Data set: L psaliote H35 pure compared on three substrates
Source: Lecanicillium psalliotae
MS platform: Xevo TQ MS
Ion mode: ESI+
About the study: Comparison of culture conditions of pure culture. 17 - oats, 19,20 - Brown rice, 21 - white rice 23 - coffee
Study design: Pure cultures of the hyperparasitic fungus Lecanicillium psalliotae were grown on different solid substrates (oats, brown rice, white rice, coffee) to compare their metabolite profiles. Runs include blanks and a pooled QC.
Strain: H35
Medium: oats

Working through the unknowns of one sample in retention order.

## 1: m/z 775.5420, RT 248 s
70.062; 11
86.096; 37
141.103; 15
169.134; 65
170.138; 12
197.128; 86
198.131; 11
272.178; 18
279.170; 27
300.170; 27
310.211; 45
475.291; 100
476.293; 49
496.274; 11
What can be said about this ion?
Low-mass fragments fit 141.103 C7H13N2O+, 86.096 C5H12N+. Possible markers: 86.096 (leucine or isoleucine immonium). Formula: undetermined. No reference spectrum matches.

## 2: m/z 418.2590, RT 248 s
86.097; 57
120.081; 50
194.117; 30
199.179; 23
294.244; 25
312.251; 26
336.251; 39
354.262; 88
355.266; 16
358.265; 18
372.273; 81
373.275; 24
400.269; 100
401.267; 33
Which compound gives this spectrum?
Low-mass fragments fit 120.081 C8H10N+, 86.097 C5H12N+. Possible markers: 120.081 (phenylalanine immonium), 86.097 (leucine or isoleucine immonium). Formula: undetermined. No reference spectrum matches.

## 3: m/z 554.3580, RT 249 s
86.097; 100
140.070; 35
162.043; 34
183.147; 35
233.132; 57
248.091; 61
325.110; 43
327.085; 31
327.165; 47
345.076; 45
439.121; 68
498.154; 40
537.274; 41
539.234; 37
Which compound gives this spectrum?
Low-mass fragments fit 86.097 C5H12N+. Possible markers: 86.097 (leucine or isoleucine immonium). Formula: undetermined. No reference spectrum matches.

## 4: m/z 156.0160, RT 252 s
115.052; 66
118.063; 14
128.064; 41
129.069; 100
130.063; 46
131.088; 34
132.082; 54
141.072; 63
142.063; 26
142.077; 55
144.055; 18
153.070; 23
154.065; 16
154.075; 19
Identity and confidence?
Formula: undetermined. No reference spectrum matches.

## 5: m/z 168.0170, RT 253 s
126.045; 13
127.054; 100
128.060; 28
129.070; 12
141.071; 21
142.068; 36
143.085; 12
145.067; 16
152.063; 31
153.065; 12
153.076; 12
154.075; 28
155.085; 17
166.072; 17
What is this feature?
Formula: undetermined. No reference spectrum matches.

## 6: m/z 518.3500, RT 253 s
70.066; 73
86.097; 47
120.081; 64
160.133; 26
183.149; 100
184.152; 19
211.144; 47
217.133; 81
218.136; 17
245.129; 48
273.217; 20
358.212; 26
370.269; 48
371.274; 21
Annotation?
Low-mass fragments fit 120.081 C8H10N+, 86.097 C5H12N+, 70.066 C4H8N+. Possible markers: 120.081 (phenylalanine immonium), 86.097 (leucine or isoleucine immonium), 70.066 (proline immonium). Formula: undetermined. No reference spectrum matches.

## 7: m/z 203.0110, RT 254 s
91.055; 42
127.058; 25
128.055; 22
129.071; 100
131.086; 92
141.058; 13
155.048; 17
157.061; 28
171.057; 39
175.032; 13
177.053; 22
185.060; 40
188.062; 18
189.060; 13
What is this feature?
Low-mass fragments fit 91.055 C7H7+. Possible markers: 91.055 (benzyl or tropylium). Formula: undetermined. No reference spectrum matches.

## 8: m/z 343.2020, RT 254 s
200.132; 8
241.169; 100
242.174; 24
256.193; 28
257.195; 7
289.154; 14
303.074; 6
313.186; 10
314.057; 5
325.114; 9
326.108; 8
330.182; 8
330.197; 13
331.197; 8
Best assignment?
Best ion formula, uncertain: C20H27N2O3+.

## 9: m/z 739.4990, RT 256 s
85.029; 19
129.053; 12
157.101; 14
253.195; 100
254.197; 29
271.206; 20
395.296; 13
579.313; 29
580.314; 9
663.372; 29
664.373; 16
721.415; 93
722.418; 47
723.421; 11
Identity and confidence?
Low-mass fragments fit 157.101 C12H13+, 85.029 C4H5O2+. Formula: undetermined. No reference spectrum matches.

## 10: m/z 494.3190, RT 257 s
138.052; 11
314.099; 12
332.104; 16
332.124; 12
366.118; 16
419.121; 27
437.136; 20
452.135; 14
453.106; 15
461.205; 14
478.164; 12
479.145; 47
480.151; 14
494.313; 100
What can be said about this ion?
Formula: undetermined. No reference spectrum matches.

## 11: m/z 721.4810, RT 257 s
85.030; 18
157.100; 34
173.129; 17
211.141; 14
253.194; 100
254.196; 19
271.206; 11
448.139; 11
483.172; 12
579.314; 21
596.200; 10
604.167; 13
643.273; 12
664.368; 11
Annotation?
Formula: undetermined. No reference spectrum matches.

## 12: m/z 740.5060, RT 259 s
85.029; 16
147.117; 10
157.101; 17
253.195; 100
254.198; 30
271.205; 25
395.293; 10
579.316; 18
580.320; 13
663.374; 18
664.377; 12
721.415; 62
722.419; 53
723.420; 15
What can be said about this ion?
Low-mass fragments fit 157.101 C12H13+, 147.117 C11H15+, 85.029 C4H5O2+. Formula: undetermined. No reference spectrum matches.

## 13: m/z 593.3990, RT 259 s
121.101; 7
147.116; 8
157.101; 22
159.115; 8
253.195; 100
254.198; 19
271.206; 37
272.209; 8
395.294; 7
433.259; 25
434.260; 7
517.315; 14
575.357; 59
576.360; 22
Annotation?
Low-mass fragments fit 157.101 C12H13+, 121.101 C9H13+. Formula: undetermined. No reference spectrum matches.

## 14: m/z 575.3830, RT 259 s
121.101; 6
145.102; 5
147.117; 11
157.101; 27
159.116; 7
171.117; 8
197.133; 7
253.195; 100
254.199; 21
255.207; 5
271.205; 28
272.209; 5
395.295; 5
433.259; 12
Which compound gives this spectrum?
Low-mass fragments fit 171.117 C13H15+, 157.101 C12H13+, 147.117 C11H15+, 145.102 C11H13+, 121.101 C9H13+. Formula: undetermined. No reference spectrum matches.

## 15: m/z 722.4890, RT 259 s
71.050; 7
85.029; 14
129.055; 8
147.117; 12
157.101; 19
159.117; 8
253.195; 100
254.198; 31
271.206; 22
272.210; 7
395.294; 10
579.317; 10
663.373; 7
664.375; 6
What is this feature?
Low-mass fragments fit 159.117 C12H15+, 147.117 C11H15+, 129.055 C6H9O3+, 85.029 C4H5O2+, 71.050 C4H7O+. Formula: undetermined. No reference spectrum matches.

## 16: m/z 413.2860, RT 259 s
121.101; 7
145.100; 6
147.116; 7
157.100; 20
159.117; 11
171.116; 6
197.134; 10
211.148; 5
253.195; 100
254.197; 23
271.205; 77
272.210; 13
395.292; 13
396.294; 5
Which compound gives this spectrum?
Low-mass fragments fit 159.117 C12H15+. Tentative formulas, best first: C30H37O+ 0.23. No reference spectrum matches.

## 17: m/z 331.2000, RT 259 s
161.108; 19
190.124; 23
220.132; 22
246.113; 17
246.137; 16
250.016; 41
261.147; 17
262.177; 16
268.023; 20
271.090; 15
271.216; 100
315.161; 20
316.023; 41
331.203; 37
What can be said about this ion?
Low-mass fragments fit 161.108 C10H13N2+. Formula: undetermined. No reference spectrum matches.

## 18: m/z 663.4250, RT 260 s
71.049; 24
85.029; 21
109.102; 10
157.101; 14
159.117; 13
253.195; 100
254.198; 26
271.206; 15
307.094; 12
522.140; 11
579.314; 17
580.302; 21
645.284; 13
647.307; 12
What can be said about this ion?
Low-mass fragments fit 159.117 C12H15+, 157.101 C12H13+, 109.102 C8H13+, 85.029 C4H5O2+, 71.049 C4H7O+. Tentative formulas, best first: C39H60NaO7+ 0.10. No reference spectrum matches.

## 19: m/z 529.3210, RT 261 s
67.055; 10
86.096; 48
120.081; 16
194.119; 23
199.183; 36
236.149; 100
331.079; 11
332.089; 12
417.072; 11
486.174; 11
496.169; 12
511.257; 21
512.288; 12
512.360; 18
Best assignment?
Low-mass fragments fit 120.081 C8H10N+, 86.096 C5H12N+, 67.055 C5H7+. Possible markers: 120.081 (phenylalanine immonium), 86.096 (leucine or isoleucine immonium). Formula: undetermined. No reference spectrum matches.

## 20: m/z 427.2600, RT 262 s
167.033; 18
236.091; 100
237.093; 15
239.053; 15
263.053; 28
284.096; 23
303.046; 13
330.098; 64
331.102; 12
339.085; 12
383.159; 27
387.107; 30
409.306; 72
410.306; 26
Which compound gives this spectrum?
Best ion formula, uncertain: C25H35N2O4+.

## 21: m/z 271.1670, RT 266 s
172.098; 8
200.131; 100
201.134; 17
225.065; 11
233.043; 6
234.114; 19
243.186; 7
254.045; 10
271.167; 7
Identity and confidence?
Low-mass fragments fit 172.098 C8H14NO3+. Tentative formulas, best first: C13H23N2O4+ 0.09. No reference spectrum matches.

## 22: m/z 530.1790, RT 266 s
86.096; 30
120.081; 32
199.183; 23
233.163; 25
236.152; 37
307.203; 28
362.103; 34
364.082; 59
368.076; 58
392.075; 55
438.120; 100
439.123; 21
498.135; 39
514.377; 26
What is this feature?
Low-mass fragments fit 120.081 C8H10N+, 86.096 C5H12N+. Possible markers: 120.081 (phenylalanine immonium), 86.096 (leucine or isoleucine immonium). Formula: undetermined. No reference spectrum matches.

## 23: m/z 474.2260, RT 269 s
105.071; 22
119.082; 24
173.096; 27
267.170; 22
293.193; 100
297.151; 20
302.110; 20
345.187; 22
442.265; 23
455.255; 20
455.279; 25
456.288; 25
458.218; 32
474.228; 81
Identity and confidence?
Low-mass fragments fit 119.082 C4H11N2O2+. Formula: undetermined. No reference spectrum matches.

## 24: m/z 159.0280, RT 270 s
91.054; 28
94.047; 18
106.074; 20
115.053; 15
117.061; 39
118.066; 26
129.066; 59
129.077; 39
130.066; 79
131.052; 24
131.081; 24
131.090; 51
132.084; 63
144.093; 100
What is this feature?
Formula: undetermined. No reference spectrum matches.

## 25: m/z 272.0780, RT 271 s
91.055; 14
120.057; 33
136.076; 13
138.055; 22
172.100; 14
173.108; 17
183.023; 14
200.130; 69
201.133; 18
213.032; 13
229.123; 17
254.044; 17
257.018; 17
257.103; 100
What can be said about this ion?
Low-mass fragments fit 138.055 C7H8NO2+. Formula: undetermined. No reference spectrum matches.

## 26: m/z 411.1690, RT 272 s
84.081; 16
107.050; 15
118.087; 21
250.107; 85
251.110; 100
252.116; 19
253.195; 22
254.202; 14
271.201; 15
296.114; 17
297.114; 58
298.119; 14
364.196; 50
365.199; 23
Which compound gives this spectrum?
Low-mass fragments fit 118.087 C5H12NO2+, 84.081 C5H10N+. Possible markers: 84.081 (lysine or pipecolate immonium). Formula: undetermined. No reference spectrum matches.

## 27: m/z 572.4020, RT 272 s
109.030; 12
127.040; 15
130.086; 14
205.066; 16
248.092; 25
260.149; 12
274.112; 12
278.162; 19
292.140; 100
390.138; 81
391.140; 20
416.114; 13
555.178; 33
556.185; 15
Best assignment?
Low-mass fragments fit 127.040 C6H7O3+. Formula: undetermined. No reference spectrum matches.

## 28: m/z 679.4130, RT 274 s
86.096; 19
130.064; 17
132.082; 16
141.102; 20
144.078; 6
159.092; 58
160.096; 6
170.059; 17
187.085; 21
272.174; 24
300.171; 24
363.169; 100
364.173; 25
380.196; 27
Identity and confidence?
Low-mass fragments fit 159.092 C10H11N2+, 86.096 C5H12N+. Possible markers: 159.092 (tryptophan immonium), 86.096 (leucine or isoleucine immonium). Formula: undetermined. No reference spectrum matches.

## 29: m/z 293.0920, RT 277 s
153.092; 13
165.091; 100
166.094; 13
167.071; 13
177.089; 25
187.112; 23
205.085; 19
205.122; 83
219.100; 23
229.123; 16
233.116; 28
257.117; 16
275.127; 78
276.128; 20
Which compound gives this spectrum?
Low-mass fragments fit 167.071 C9H11O3+, 153.092 C9H13O2+. Formula: undetermined. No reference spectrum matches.
